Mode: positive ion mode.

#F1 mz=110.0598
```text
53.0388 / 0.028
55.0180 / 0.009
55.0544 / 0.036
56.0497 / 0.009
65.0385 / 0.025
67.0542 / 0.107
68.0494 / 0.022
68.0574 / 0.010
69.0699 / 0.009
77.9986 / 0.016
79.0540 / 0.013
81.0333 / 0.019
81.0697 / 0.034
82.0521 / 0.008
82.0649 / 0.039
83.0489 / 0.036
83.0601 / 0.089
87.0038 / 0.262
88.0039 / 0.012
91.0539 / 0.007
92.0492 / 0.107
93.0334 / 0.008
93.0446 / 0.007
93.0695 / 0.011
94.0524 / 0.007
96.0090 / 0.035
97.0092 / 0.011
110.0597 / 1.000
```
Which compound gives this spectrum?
Ion C6H8NO+, likely [M+H]+ of C6H7NO; structure open. It comes off at 0.4 min.

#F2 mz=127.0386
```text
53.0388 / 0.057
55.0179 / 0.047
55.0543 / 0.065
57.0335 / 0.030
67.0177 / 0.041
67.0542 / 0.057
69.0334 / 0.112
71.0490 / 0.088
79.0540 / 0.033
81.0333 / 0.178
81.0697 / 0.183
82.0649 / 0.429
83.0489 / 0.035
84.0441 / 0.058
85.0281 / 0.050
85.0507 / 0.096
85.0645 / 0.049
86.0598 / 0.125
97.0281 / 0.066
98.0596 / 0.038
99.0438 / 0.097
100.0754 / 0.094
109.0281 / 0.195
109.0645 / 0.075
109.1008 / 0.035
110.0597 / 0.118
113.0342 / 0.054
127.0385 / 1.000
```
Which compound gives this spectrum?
Composition C6H7O3+; not identified further. It comes off at 0.4 min.

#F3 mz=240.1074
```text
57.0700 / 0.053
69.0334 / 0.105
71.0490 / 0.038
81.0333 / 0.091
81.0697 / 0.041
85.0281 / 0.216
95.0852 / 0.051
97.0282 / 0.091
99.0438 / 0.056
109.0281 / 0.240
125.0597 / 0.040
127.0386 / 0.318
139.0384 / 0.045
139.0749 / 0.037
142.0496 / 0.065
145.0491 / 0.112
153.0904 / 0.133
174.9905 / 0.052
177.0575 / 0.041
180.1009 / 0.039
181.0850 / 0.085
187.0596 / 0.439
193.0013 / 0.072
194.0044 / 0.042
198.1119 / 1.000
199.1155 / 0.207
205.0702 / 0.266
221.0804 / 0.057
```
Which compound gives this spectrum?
Ion C8H18NO7+, likely [M+NH4]+ of C8H14O7; structure open. Estimated probability 0.96. It comes off at 0.4 min.
Fragment ions: m/z 57.0700 C4H9+; m/z 69.0334 C4H5O+; m/z 81.0333 C5H5O+; m/z 81.0697 C6H9+; m/z 85.0281 C4H5O2+; m/z 95.0852 C7H11+; m/z 97.0282 C5H5O2+; m/z 99.0438 C5H7O2+; m/z 109.0281 C6H5O2+; m/z 127.0386 C6H7O3+; m/z 139.0384 C7H7O3+; m/z 145.0491 C6H9O4+; m/z 187.0596 C8H11O5+; m/z 205.0702 C8H13O6+

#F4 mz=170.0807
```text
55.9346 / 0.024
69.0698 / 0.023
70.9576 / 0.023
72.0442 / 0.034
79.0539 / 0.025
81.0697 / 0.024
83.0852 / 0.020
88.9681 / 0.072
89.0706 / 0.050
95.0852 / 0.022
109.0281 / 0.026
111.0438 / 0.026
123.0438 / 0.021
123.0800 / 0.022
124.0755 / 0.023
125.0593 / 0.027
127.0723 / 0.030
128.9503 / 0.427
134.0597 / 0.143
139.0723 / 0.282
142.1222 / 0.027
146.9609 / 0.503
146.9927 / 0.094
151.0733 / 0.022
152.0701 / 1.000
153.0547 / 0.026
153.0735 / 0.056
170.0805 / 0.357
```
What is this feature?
Ion C8H12NO3+, likely [M+H]+ of C8H11NO3; structure open. It comes off at 0.4 min.

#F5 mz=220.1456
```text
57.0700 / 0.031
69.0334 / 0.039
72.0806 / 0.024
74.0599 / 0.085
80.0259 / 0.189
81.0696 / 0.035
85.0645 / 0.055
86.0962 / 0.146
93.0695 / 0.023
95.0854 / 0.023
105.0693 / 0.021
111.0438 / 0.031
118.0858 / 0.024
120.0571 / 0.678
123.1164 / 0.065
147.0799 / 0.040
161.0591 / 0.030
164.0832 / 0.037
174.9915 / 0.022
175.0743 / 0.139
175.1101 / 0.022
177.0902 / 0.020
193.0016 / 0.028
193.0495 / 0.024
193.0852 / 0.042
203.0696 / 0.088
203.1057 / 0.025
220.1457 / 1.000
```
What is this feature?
Ion C11H23ClNO+, likely [M+H]+ of C11H22ClNO; structure open. Estimated probability 0.84. It comes off at 0.4 min.
Possible structures for C11H22ClNO [M+H]+ (probability): CC1(C)CC(O)CC(C)(C)N1CCCl (in silico): 0.17; not listed: 0.83
Fragment ions: m/z 57.0700 C4H9+; m/z 69.0334 C4H5O+; m/z 74.0599 C3H8NO+; m/z 80.0259 C2H7ClN+; m/z 81.0696 C6H9+; m/z 85.0645 C5H9O+; m/z 86.0962 C5H12N+; m/z 120.0571 C5H11ClN+; m/z 123.1164 C9H15+; m/z 164.0832 C7H15ClNO+; m/z 220.1457 C11H23ClNO+ (precursor)

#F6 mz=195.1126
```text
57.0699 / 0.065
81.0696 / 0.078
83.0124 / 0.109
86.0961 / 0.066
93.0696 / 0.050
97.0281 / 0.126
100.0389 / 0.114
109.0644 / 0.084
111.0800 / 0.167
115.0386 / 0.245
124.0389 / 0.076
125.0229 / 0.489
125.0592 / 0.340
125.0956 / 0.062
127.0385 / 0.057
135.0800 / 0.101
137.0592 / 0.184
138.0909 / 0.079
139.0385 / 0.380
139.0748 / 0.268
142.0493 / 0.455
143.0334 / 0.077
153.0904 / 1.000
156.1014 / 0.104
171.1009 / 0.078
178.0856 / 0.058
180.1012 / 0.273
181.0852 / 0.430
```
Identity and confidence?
Tentative composition C10H15N2O2+. This scan alone may not settle the call. Estimated probability 0.77. It comes off at 0.4 min.
Fragment ions: m/z 57.0699 C4H9+; m/z 81.0696 C6H9+; m/z 83.0124 C4H3O2+; m/z 86.0961 C5H12N+; m/z 93.0696 C7H9+; m/z 97.0281 C5H5O2+; m/z 100.0389 C4H6NO2+; m/z 109.0644 C7H9O+; m/z 111.0800 C7H11O+; m/z 124.0389 C6H6NO2+; m/z 125.0592 C7H9O2+; m/z 125.0956 C8H13O+; m/z 135.0800 C9H11O+; m/z 137.0592 C8H9O2+; m/z 138.0909 C8H12NO+; m/z 139.0748 C8H11O2+; m/z 153.0904 C9H13O2+; m/z 156.1014 C8H14NO2+; m/z 178.0856 C10H12NO2+

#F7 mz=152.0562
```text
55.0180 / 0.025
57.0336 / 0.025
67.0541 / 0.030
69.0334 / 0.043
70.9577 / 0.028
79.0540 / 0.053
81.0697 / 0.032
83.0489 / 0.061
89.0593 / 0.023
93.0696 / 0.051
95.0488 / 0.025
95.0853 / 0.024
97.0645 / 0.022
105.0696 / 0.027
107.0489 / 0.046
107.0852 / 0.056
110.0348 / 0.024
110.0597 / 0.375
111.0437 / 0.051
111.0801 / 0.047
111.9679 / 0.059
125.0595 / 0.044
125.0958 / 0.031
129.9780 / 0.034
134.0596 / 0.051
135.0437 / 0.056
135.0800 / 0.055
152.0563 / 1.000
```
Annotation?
Tentative composition C5H6N5O+. It comes off at 0.4 min.

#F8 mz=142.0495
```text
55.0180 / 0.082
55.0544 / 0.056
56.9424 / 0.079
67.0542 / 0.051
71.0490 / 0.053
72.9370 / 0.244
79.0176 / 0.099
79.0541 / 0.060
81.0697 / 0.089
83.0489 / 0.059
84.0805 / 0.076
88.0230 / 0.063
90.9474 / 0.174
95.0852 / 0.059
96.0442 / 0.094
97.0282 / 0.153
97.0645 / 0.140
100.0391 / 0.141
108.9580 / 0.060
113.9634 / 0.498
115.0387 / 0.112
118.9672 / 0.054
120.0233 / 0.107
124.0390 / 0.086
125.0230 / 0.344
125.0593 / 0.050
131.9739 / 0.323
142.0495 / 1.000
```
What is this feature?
Composition C6H8NO3+; not identified further. This scan alone may not settle the call. It comes off at 0.4 min.

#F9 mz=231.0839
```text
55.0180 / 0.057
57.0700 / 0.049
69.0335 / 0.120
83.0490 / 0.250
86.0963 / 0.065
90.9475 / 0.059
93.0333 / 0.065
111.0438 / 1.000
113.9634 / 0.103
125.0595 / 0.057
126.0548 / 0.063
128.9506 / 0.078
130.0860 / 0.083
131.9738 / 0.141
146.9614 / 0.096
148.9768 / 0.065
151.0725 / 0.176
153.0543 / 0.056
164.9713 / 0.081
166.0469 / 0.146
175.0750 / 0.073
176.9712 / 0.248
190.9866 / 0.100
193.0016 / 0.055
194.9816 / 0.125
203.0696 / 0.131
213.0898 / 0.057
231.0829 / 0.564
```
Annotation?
Tentative composition C13H12NO3+. What was isolated is the M+1 isotope of that ion. Estimated probability 0.72. It comes off at 0.4 min.

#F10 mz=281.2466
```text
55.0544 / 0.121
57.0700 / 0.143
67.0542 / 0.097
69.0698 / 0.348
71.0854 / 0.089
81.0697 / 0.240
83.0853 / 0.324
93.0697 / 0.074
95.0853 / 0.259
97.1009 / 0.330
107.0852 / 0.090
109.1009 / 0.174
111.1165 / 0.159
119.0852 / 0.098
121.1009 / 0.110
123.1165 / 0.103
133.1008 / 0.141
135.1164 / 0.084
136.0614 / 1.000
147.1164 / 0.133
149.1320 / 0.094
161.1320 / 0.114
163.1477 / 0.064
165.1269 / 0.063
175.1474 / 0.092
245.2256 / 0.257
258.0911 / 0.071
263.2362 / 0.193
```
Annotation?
Composition C18H33O2+; not identified further. Estimated probability 1.00. It comes off at 0.4 min.
Fragment ions: m/z 55.0544 C4H7+; m/z 57.0700 C4H9+; m/z 67.0542 C5H7+; m/z 69.0698 C5H9+; m/z 71.0854 C5H11+; m/z 81.0697 C6H9+; m/z 83.0853 C6H11+; m/z 93.0697 C7H9+; m/z 95.0853 C7H11+; m/z 97.1009 C7H13+; m/z 107.0852 C8H11+; m/z 109.1009 C8H13+; m/z 111.1165 C8H15+; m/z 119.0852 C9H11+; m/z 121.1009 C9H13+; m/z 123.1165 C9H15+; m/z 133.1008 C10H13+; m/z 135.1164 C10H15+; m/z 147.1164 C11H15+; m/z 149.1320 C11H17+; m/z 163.1477 C12H19+; m/z 165.1269 C11H17O+; m/z 245.2256 C18H29+; m/z 263.2362 C18H31O+

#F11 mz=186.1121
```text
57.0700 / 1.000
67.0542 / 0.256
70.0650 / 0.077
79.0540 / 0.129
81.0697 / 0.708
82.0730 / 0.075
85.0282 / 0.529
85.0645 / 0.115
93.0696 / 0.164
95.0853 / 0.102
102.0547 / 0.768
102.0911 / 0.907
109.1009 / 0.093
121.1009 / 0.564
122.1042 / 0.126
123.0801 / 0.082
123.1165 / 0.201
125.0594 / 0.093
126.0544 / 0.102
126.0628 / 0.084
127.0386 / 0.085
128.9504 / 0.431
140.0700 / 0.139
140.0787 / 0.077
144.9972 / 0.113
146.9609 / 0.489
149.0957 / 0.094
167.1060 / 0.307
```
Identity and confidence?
Ion C9H16NO3+, likely [M+H]+ of C9H15NO3; structure open. Estimated probability 0.82. It comes off at 0.4 min.
Possible structures for C9H15NO3 [M+H]+ (probability): CC(=O)CC(=O)NC(=O)CC(C)C (in silico): 0.07; 2-methyl-N-(3-oxobutanoyl)butanamide, CCC(C)C(=O)NC(=O)CC(C)=O: 0.06; N-(3-oxobutanoyl)pentanamide, CCCCC(=O)NC(=O)CC(C)=O: 0.04; not listed: 0.83
Fragment ions: m/z 57.0700 C4H9+; m/z 67.0542 C5H7+; m/z 70.0650 C4H8N+; m/z 79.0540 C6H7+; m/z 81.0697 C6H9+; m/z 85.0282 C4H5O2+; m/z 85.0645 C5H9O+; m/z 93.0696 C7H9+; m/z 95.0853 C7H11+; m/z 102.0547 C4H8NO2+; m/z 102.0911 C5H12NO+; m/z 109.1009 C8H13+; m/z 123.0801 C8H11O+; m/z 125.0594 C7H9O2+; m/z 126.0544 C6H8NO2+; m/z 127.0386 C6H7O3+; m/z 140.0700 C7H10NO2+

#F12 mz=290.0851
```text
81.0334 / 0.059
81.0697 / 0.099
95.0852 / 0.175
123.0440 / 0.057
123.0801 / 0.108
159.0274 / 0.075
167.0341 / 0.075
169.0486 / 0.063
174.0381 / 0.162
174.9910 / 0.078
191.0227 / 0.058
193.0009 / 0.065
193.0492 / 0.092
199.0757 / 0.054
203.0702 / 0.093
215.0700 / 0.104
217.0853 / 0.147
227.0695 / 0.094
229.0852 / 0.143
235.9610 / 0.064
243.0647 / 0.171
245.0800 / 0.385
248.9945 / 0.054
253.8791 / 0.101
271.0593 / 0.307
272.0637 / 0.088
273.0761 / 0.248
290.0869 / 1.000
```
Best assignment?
Likely metal adduct ion. Estimated probability 0.64. It comes off at 0.4 min.

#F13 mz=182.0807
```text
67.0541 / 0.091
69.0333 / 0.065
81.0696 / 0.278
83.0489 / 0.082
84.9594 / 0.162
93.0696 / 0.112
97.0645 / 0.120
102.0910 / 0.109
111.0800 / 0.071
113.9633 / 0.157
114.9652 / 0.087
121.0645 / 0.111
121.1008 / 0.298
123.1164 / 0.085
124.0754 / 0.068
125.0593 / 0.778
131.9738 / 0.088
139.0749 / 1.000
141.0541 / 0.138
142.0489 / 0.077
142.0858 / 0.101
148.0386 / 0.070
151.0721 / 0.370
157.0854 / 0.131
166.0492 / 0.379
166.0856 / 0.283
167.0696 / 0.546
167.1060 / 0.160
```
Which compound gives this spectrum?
Ion C9H12NO3+, likely [M+H]+ of C9H11NO3; structure open. Estimated probability 0.73. It comes off at 0.4 min.
Fragment ions: m/z 67.0541 C5H7+; m/z 69.0333 C4H5O+; m/z 81.0696 C6H9+; m/z 83.0489 C5H7O+; m/z 93.0696 C7H9+; m/z 97.0645 C6H9O+; m/z 111.0800 C7H11O+; m/z 121.0645 C8H9O+; m/z 124.0754 C7H10NO+; m/z 125.0593 C7H9O2+; m/z 139.0749 C8H11O2+; m/z 141.0541 C7H9O3+; m/z 142.0489 C6H8NO3+; m/z 148.0386 C8H6NO2+; m/z 166.0492 C8H8NO3+

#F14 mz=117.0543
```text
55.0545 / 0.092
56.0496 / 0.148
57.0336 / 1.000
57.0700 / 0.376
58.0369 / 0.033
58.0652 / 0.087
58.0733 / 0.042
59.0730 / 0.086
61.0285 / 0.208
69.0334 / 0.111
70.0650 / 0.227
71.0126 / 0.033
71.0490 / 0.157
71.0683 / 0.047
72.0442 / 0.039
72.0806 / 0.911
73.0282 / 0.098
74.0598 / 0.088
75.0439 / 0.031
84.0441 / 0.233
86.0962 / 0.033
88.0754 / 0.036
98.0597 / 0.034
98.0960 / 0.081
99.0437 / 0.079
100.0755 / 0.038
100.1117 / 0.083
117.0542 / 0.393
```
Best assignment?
Precursor loses CH2O2 to 71.0490, C2H4O2 to 57.0336. Fragments with one fitting formula: 99.0437 C5H7O2+, 73.0282 C3H5O2+, 71.0490 C4H7O+, 69.0334 C4H5O+, 61.0285 C2H5O2+, 57.0700 C4H9+, 57.0336 C3H5O+, 56.0496 C3H6N+, 55.0545 C4H7+. It comes off at 0.4 min.

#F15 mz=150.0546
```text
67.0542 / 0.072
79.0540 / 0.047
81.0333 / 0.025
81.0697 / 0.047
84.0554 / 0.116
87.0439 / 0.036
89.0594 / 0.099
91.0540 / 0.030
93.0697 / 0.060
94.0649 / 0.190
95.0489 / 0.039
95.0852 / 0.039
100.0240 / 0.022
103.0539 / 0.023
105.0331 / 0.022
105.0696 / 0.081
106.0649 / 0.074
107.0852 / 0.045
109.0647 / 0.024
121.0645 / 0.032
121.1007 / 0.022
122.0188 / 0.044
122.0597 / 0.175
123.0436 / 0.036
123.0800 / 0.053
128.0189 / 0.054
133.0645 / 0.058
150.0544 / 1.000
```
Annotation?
Composition C8H8NO2+; not identified further. It comes off at 0.5 min.

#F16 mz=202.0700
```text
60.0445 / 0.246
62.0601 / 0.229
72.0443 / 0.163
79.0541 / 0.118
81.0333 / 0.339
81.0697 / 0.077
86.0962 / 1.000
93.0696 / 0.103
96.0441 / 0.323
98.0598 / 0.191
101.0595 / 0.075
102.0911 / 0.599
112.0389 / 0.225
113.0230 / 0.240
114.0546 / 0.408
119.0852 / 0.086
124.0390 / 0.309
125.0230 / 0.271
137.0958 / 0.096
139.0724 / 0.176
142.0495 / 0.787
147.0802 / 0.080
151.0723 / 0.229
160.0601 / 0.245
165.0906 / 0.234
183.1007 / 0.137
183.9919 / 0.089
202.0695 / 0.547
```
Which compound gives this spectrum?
Tentative composition C8H12NO5+. Estimated probability 0.79. It comes off at 0.5 min.
Possible structures for C8H13NO6 [M+H-H2O]+ (probability): CC(=O)NC1C(=O)OC(CO)C(O)C1O: 0.18; not listed: 0.82
Fragment ions: m/z 60.0445 C2H6NO+; m/z 62.0601 C2H8NO+; m/z 72.0443 C3H6NO+; m/z 79.0541 C6H7+; m/z 81.0333 C5H5O+; m/z 81.0697 C6H9+; m/z 86.0962 C5H12N+; m/z 93.0696 C7H9+; m/z 96.0441 C5H6NO+; m/z 98.0598 C5H8NO+; m/z 101.0595 C5H9O2+; m/z 102.0911 C5H12NO+; m/z 112.0389 C5H6NO2+; m/z 113.0230 C5H5O3+; m/z 114.0546 C5H8NO2+; m/z 124.0390 C6H6NO2+; m/z 125.0230 C6H5O3+; m/z 142.0495 C6H8NO3+; m/z 160.0601 C6H10NO4+; m/z 202.0695 C8H12NO5+ (precursor)

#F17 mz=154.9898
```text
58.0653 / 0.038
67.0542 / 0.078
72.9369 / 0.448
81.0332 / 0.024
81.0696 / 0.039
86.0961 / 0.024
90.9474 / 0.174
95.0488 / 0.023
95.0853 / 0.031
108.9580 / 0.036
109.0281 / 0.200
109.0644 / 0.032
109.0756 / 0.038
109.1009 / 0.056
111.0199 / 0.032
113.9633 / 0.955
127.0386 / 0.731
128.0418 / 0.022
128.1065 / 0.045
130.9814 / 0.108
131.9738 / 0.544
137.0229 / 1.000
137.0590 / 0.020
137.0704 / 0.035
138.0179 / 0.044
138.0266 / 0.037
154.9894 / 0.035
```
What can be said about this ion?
Reads as iron adduct ion (FeC4H7N2O+). Estimated probability 0.93. It comes off at 0.5 min.

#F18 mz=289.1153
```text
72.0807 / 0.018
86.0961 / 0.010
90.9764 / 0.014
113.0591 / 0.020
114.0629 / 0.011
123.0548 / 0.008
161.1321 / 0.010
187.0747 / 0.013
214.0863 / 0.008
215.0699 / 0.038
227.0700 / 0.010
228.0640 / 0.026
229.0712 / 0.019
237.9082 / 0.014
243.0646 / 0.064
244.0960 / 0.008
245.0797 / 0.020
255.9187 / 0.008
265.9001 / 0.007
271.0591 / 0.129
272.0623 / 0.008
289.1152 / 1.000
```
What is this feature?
Tentative composition C13H18N2NaO4+. This ion alone may not settle the call. It comes off at 0.5 min.

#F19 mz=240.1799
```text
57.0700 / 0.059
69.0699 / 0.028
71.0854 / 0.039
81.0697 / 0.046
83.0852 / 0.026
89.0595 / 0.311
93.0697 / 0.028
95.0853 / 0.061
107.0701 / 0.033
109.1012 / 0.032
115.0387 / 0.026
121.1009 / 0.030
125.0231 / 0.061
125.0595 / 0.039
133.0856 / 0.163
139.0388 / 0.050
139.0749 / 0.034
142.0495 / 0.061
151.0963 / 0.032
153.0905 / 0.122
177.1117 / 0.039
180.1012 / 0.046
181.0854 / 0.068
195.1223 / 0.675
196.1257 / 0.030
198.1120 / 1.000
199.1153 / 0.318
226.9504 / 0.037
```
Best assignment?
Tentative composition C10H26NO5+. This scan alone may not settle the call. Some main peaks are unassigned, so the spectrum may be mixed. It comes off at 0.5 min.

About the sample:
Source: Alternaria
Acquired on: Q Exactive
Time: 3 weeks
Extract: ethyl acetate
Method: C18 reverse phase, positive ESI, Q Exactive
Material: fungal culture extract
Study: Chemical and Genetic Fungal Diversity
